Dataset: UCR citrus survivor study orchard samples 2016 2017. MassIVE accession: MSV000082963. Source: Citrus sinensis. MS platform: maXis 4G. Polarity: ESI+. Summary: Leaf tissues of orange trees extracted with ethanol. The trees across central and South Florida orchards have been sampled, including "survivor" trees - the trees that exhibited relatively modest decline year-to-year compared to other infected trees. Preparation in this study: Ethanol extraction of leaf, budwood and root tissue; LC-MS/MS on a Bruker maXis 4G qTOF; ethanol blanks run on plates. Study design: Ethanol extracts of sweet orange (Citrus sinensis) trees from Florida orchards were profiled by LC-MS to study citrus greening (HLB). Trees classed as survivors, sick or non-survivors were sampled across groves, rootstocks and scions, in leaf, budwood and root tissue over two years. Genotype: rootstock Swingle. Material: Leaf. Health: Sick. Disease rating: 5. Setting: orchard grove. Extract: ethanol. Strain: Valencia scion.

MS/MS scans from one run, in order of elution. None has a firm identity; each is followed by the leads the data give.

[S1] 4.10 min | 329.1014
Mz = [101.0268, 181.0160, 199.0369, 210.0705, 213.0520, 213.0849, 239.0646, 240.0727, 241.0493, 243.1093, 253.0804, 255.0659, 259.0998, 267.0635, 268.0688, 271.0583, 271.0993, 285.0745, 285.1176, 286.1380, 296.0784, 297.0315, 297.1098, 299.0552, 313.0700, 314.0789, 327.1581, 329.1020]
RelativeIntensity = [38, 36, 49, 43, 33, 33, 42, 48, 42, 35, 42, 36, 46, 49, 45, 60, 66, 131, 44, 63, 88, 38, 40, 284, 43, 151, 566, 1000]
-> The ion is C18H17O6+. A better scan would help confirm this.

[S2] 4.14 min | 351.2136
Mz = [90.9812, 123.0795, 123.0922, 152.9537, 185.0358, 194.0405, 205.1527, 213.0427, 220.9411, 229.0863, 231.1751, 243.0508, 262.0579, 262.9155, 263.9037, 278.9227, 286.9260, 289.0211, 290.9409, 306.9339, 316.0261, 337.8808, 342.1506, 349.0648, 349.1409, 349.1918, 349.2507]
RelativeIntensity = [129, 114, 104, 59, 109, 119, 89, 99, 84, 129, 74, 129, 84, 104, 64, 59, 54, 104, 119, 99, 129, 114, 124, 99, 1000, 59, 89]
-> Ion formula probably C18H32NaO5+. Another ion of the same compound would help confirm this. Some main peaks are unassigned, so the spectrum may be mixed.

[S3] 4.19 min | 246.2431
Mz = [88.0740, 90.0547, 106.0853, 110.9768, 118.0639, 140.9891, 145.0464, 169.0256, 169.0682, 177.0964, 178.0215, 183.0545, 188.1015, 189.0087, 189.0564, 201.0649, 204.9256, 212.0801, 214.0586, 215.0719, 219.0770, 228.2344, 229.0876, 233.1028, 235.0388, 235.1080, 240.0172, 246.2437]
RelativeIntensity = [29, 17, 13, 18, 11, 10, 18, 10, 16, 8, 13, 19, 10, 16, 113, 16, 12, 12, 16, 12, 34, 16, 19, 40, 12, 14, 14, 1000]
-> Ion formula probably C14H32NO2+.

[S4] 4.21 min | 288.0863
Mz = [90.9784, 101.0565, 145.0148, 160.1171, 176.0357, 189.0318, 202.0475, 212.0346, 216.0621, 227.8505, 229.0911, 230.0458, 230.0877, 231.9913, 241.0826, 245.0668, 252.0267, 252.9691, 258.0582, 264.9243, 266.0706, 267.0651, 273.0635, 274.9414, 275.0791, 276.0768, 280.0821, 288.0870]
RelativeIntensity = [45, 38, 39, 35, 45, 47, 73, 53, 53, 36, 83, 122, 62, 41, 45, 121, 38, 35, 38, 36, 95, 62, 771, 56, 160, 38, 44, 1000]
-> Ion formula probably C15H14NO5+. Estimated probability 0.52.

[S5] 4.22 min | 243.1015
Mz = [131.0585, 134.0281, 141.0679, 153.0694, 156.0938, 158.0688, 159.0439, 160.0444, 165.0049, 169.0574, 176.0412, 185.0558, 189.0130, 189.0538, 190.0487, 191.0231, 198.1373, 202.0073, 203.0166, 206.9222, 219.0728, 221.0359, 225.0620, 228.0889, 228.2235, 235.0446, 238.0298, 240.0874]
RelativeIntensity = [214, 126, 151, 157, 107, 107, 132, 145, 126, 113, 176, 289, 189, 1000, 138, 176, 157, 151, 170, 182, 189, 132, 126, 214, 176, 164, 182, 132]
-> Assigned ions: 189.0538 C11H9O3+, 159.0439 C10H7O2+, 153.0694 C12H9+. Ion formula probably C15H15O3+. Some main peaks are unassigned, so the spectrum may be mixed.

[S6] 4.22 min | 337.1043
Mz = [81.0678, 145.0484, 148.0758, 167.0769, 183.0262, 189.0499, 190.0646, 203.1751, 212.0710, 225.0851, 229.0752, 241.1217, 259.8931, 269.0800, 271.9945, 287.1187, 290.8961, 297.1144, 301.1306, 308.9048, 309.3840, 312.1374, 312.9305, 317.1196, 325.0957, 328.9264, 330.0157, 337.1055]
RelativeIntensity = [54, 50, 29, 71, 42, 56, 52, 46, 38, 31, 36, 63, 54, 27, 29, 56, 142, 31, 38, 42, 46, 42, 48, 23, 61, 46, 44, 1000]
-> The ion is C18H18NaO5+. Another ion of the same compound would help confirm this.

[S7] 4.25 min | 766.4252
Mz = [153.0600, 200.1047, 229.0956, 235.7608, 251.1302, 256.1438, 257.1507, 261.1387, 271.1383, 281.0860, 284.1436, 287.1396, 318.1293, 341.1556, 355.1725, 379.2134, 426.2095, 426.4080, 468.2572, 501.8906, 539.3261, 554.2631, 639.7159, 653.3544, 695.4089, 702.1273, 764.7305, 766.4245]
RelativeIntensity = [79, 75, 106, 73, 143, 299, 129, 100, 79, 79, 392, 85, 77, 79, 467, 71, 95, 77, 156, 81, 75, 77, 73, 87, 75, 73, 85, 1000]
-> C38H56N9O8+; most likely C38H55N9O8 as [M+H]+. No structure assigned. Likely class: Carboxylic acids and derivatives. A better scan would help confirm this. Estimated probability 0.87.

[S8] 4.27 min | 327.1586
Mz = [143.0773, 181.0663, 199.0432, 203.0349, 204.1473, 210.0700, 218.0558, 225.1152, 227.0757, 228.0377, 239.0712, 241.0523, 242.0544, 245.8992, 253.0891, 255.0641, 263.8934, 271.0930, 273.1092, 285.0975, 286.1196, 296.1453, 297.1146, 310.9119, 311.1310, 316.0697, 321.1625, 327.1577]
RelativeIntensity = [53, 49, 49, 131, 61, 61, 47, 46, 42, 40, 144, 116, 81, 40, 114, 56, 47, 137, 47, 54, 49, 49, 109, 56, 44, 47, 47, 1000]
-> C20H23O4+; most likely C20H22O4 as [M+H]+. No structure assigned.

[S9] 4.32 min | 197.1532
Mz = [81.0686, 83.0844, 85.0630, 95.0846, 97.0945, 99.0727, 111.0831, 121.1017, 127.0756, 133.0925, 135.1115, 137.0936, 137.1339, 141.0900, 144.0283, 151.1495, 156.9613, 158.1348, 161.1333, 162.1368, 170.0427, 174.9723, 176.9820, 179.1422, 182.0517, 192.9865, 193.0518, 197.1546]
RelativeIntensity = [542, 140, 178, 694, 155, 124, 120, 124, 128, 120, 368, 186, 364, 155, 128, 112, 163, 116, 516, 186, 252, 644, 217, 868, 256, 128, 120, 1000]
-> Assigned ions: 179.1422 C12H19O+, 95.0846 C7H11+. The ion is C12H21O2+.

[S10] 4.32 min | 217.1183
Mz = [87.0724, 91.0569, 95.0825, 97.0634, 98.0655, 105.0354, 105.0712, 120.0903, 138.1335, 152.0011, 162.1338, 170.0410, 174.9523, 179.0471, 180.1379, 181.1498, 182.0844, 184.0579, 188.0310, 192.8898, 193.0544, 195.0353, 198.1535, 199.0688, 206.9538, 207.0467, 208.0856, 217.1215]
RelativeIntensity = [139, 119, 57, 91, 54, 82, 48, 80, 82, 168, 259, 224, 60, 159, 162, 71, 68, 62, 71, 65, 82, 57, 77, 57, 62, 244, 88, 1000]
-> The ion is C12H18NaO2+. Another ion of the same compound would help confirm this. Some main peaks are unassigned, so the spectrum may be mixed.

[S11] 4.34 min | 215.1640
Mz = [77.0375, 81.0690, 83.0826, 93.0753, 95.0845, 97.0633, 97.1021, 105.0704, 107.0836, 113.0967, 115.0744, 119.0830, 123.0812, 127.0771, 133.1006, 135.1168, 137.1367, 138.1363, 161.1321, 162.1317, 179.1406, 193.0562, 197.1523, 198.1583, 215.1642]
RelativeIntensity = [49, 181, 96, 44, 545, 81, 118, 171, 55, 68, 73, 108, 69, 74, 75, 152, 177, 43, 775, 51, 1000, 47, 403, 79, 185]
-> Peaks explained: 161.1321 C12H17+, 95.0845 C7H11+. C12H23O3+; most likely C12H22O3 as [M+H]+. No structure assigned. Estimated probability 0.89.

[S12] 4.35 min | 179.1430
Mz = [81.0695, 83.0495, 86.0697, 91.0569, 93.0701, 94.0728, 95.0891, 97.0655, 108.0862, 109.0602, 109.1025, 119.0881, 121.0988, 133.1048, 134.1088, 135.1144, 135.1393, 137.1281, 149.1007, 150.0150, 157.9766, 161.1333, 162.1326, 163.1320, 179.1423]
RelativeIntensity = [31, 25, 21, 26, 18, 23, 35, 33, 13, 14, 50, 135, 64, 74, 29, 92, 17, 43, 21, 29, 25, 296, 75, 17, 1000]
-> The ion is C12H19O+. A better scan would help confirm this.

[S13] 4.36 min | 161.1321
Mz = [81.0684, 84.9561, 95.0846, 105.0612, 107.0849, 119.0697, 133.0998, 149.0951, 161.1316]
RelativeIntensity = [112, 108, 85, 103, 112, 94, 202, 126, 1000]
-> Ion formula probably C12H17+. Estimated probability 0.85.

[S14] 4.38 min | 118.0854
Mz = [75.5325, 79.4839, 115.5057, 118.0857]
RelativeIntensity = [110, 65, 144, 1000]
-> Ion formula probably C5H12NO2+. A better scan would help confirm this.

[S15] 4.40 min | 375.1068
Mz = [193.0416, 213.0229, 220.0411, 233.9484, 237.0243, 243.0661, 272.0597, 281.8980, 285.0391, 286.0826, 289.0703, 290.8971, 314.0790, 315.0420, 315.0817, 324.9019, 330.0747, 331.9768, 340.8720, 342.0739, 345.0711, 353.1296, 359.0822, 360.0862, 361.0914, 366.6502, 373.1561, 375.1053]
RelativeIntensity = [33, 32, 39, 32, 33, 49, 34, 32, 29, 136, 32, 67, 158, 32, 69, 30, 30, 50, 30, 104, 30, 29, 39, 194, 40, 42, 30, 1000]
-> Main product ions: 289.0703 C15H13O6+, 285.0391 C15H9O6+, 243.0661 C14H11O4+. C19H19O8+; most likely C19H18O8 as [M+H]+. No structure assigned.

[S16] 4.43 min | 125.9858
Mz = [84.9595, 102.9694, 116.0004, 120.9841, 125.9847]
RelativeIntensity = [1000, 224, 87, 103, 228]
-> Reads as calcium adduct ion (CaC3H4NO2+). Estimated probability 0.65.

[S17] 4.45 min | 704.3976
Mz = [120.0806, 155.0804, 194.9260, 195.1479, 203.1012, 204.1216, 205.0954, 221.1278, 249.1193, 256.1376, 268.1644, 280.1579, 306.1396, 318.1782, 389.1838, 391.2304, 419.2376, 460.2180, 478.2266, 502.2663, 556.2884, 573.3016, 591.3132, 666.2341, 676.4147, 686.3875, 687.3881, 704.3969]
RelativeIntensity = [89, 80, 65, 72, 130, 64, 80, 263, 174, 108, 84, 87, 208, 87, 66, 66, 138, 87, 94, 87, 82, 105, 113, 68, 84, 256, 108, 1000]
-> C34H54N7O9+; most likely C34H53N7O9 as [M+H]+. No structure assigned. A better scan would help confirm this. Estimated probability 0.82.

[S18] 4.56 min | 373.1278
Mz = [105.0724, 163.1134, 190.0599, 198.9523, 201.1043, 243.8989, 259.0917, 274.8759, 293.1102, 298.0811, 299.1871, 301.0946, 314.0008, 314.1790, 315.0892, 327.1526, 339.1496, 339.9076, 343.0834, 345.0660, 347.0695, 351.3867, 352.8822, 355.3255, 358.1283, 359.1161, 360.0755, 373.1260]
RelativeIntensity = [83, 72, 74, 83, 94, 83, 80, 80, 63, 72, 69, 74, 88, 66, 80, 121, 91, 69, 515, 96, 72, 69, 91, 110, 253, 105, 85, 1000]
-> The ion is C20H21O7+. A better scan would help confirm this.

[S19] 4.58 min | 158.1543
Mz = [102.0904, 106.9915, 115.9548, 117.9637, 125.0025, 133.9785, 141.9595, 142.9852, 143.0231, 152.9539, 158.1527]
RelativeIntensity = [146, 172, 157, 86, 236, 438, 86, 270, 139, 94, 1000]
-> Ion formula probably C9H20NO+. A better scan would help confirm this.
